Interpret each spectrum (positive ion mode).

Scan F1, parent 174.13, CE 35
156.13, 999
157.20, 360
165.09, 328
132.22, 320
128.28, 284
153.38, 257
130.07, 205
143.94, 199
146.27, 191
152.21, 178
Ion formula probably C9H20NS+. The call may need more than this one scan. The spectrum may be mixed. tR 12.3 min.

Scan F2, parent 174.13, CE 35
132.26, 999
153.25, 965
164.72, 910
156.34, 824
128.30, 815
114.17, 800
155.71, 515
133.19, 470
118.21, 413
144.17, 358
Ion formula probably C9H20NS+. The call may need more than this one scan. tR 12.4 min.

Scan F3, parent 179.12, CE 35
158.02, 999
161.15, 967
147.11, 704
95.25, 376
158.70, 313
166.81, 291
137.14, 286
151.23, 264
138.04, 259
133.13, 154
Ion formula probably C10H15N2O+. The call may need more than this one scan. tR 12.4 min.

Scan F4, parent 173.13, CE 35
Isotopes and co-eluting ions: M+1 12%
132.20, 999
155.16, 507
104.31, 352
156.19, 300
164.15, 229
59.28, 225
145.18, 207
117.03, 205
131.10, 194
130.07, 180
Ion formula probably C8H17N2O2+. The call may need more than this one scan. tR 12.4 min.

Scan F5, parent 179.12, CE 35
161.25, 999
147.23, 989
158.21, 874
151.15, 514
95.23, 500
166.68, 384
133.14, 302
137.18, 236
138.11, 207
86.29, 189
Ion formula probably C10H15N2O+. The call may need more than this one scan. tR 12.4 min.

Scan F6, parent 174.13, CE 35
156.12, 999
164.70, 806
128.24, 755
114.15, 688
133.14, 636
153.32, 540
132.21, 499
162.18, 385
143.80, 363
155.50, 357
Ion formula probably C9H20NS+. The call may need more than this one scan. tR 12.4 min.

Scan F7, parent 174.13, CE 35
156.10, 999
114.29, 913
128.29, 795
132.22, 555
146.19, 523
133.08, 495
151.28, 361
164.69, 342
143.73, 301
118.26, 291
Ion formula probably C9H20NS+. The call may need more than this one scan. The spectrum may be mixed. tR 12.5 min.

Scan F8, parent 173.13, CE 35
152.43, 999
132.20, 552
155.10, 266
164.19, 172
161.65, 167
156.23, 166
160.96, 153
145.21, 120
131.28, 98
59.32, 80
Ion formula probably C8H17N2O2+. The call may need more than this one scan. tR 12.7 min.

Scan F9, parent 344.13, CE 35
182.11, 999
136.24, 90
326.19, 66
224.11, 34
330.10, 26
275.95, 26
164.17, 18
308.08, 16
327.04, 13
Ion formula probably C15H22NO8+. The call may need more than this one scan. tR 12.8 min.

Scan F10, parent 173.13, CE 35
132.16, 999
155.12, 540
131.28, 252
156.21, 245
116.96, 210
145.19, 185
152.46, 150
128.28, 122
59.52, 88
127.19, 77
Ion formula probably C8H17N2O2+. The call may need more than this one scan. tR 13.0 min.

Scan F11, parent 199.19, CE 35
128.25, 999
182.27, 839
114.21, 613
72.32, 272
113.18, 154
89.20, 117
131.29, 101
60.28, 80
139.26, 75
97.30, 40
Ion formula probably C10H23N4+. The call may need more than this one scan. tR 13.0 min.

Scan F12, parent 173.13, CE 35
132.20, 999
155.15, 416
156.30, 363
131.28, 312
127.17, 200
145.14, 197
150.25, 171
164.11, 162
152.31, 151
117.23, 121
Ion formula probably C8H17N2O2+. The call may need more than this one scan. tR 13.1 min.

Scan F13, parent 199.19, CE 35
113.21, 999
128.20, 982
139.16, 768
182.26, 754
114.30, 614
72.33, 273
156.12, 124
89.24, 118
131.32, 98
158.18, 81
Ion formula probably C10H23N4+. The call may need more than this one scan. tR 13.1 min.

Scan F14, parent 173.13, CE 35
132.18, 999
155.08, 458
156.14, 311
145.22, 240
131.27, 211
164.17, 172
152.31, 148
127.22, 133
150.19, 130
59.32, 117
Ion formula probably C8H17N2O2+. The call may need more than this one scan. tR 13.1 min.

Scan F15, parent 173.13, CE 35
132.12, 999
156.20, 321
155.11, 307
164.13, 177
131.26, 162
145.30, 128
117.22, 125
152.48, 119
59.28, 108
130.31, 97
Ion formula probably C8H17N2O2+. The call may need more than this one scan. tR 13.1 min.

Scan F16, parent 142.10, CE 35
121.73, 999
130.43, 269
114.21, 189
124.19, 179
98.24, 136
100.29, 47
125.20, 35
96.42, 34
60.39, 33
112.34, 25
Ion formula probably C6H12N3O+. The call may need more than this one scan. tR 13.2 min.

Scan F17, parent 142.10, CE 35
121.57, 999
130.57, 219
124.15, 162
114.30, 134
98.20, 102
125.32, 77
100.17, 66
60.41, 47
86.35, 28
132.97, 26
Ion formula probably C6H12N3O+. The call may need more than this one scan. tR 13.2 min.

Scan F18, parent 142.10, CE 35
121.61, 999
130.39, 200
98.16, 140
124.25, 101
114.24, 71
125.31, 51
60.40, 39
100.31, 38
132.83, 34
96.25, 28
Ion formula probably C6H12N3O+. The call may need more than this one scan. The spectrum may be mixed. tR 13.3 min.

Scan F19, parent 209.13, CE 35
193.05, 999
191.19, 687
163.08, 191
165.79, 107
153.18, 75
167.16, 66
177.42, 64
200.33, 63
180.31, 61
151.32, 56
Ion formula probably C11H17N2O2+. The call may need more than this one scan. tR 13.4 min.

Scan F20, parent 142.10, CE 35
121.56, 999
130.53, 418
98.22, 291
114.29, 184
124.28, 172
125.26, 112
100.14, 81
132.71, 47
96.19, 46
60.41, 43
Ion formula probably C6H12N3O+. The call may need more than this one scan. The spectrum may be mixed. tR 13.4 min.

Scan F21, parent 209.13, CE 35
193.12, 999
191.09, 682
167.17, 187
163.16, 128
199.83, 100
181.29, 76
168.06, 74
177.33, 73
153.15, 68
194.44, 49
Ion formula probably C11H17N2O2+. The call may need more than this one scan. tR 13.5 min.

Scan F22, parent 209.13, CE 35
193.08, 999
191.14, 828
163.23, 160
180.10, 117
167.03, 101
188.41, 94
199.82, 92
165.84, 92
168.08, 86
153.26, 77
Ion formula probably C11H17N2O2+. The call may need more than this one scan. tR 13.5 min.

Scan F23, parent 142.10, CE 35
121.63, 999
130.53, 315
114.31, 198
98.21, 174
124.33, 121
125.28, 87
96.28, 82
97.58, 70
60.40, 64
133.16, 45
Ion formula probably C6H12N3O+. The call may need more than this one scan. tR 13.5 min.

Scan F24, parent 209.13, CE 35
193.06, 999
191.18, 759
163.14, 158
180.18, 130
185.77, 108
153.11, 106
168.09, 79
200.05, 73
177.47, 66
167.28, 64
Ion formula probably C11H17N2O2+. The call may need more than this one scan. tR 13.5 min.

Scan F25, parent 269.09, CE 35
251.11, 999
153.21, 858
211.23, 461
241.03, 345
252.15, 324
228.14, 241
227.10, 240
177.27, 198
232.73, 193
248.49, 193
Ion formula probably C10H13N4O5+. The call may need more than this one scan. tR 13.6 min.

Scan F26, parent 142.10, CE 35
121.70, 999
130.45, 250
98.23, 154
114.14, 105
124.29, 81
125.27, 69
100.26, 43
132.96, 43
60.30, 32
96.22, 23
Ion formula probably C6H12N3O+. The call may need more than this one scan. tR 13.6 min.

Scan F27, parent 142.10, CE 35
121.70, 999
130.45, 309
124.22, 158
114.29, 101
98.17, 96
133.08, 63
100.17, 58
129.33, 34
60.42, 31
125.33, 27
Ion formula probably C6H12N3O+. The call may need more than this one scan. The spectrum may be mixed. tR 13.6 min.

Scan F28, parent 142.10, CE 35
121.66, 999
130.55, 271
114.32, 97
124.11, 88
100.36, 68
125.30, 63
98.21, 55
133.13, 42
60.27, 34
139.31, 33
Ion formula probably C6H12N3O+. The call may need more than this one scan. The spectrum may be mixed. tR 13.7 min.

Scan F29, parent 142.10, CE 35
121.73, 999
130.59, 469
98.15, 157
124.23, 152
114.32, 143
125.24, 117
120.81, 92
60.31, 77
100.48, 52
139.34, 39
Ion formula probably C6H12N3O+. The call may need more than this one scan. The spectrum may be mixed. tR 13.7 min.

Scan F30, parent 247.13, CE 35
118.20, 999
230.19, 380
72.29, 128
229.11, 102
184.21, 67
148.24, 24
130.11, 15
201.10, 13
Ion formula probably C10H19N2O5+. The call may need more than this one scan. tR 13.8 min.

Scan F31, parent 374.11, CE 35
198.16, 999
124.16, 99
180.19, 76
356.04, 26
Ion formula probably C15H20NO10+. The call may need more than this one scan. tR 13.8 min.

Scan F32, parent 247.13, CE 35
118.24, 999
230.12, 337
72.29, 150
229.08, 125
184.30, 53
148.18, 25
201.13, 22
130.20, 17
Ion formula probably C10H19N2O5+. The call may need more than this one scan. The spectrum may be mixed. tR 13.8 min.

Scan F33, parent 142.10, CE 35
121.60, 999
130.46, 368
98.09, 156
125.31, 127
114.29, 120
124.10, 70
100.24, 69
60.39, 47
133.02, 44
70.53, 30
Ion formula probably C6H12N3O+. The call may need more than this one scan. tR 13.8 min.

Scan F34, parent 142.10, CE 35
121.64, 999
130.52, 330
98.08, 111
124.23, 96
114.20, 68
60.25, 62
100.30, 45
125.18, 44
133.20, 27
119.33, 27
Ion formula probably C6H12N3O+. The call may need more than this one scan. tR 13.9 min.

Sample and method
Source given for the study: Spinacia oleracea
MS platform: LTQ-FT (Thermo Fisher Scientific)
Sample: tissue: leaf; cultivar: Kurohaminstarland; organism: Spinacia oleracea
Study: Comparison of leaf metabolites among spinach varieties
